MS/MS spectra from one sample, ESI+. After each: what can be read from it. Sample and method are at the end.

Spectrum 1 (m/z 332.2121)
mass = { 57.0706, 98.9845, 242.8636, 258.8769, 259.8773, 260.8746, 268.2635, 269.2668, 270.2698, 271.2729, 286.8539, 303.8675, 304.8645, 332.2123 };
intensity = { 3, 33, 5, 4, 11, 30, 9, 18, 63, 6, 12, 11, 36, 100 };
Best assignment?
Fragments with one fitting formula: 57.0706 C4H9+. No formula scored well. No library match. tR 1749 s.

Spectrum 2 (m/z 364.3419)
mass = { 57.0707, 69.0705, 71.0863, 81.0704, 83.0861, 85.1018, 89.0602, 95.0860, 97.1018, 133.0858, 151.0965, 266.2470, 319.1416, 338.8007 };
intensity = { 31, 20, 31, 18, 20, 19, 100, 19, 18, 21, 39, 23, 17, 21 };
ann = ["C4H9+", "C5H9+", "C5H11+", "C6H9+", "C6H11+", "C6H13+", "", "C7H11+", "C7H13+", "", "C6H15O4+", "", "", ""]
What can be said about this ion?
Best ion formula, uncertain: C20H46NO4+. This scan alone may not settle the call. tR 1749 s.
Possible structures for C20H42O4 [M+NH4]+ (probability): 27% 2-[2-(2-tetradecoxyethoxy)ethoxy]ethanol, CCCCCCCCCCCCCCOCCOCCOCCO | 73% none of these

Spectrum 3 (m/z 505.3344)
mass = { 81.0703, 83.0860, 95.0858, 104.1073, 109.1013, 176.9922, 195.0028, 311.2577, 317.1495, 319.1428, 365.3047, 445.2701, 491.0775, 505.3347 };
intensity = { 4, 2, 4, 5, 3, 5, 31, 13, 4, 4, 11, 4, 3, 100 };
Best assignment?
The ion is C24H50NaO9+. Another ion of the same compound would help confirm this. tR 1750 s.

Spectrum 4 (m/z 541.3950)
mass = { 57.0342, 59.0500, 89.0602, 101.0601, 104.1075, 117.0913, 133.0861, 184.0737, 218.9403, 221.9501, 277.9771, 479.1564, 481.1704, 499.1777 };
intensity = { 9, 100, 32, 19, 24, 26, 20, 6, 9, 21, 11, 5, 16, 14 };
ann = ["C3H5O+", "C3H7O+", "C4H9O2+", "C5H9O2+", "", "C6H13O2+", "C6H13O3+", "", "", "", "", "", "", ""]
What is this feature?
Likely PPG (9), CC(O)COC(C)COC(C)COC(C)COC(C)COC(C)COC(C)COC(C)COC(C)CO or a close isomer (C27H56O10, [M+H]+). tR 1750 s.
Possible structures for C27H56O10 [M+H]+ (probability): 49% PPG (9), CC(O)COC(C)COC(C)COC(C)COC(C)COC(C)COC(C)COC(C)COC(C)CO | 51% none of these

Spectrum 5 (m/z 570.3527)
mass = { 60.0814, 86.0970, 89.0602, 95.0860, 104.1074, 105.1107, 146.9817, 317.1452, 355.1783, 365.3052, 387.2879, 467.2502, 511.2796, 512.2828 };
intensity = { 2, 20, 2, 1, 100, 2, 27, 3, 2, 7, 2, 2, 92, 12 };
ann = ["", "C5H12N+", "", "", "C5H14NO+", "", "C2H5NaO4P+", "", "", "C23H41O3+", "", "", "C25H45NaO7P+ loss of C3H9N", ""]
What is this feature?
Tentatively the lipid LPC 20:2 (C28H54NO7P, [M+Na]+). tR 1750 s.

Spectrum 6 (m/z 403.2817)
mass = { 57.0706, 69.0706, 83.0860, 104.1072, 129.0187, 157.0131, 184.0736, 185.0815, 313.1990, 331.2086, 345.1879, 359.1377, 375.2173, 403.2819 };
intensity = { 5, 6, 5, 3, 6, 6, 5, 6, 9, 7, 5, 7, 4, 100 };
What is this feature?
Fragments with one fitting formula: 129.0187 C5H5O4+, 104.1072 C5H14NO+, 83.0860 C6H11+, 69.0706 C5H9+, 57.0706 C4H9+. Commonly read as 104.1072 (choline), though other structures fit. No formula scored well. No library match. tR 1751 s.

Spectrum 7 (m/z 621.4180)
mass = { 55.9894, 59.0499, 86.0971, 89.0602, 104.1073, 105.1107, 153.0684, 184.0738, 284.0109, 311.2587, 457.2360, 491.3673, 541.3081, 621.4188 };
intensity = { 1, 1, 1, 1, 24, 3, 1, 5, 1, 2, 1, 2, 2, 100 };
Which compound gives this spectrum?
The ion is C30H62NaO11+. Another ion of the same compound would help confirm this. tR 1751 s.

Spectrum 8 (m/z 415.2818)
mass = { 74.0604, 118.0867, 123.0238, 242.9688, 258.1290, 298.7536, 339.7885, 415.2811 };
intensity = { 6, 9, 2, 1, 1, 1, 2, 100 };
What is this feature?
Best ion formula, uncertain: C24H40NaO4+. This scan alone may not settle the call. tR 1752 s.

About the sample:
Source: Bathymodiolus azoricus
Acquired on: Q Exactive
Preparation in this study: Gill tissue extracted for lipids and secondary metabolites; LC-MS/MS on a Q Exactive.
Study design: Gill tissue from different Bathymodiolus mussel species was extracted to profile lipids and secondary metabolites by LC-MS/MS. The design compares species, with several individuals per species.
Material: gill tissue
Dataset: Bathymodiolus comp
